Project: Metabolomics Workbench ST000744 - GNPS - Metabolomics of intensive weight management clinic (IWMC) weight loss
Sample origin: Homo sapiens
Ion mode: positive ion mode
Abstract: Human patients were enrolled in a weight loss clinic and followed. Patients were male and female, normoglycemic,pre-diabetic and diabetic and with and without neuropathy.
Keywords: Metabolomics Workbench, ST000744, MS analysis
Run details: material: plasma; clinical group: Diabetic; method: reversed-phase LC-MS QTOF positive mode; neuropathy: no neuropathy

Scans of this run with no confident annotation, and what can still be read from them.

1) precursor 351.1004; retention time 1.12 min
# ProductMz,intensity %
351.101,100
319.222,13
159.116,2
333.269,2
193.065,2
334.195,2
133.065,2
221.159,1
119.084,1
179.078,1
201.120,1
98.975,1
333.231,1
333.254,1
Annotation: The ion is C19H20KO4+. This ion alone may not settle the call.

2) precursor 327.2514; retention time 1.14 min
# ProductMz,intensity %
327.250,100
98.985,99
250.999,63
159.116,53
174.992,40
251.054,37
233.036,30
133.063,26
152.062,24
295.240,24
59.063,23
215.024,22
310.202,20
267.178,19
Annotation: No confident match or formula.

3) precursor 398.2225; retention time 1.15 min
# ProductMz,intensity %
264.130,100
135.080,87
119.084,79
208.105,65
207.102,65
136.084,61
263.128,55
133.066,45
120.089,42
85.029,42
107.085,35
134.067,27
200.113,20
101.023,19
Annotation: Low-mass fragments fit 101.023 C4H5O3+, 85.029 C4H5O2+.
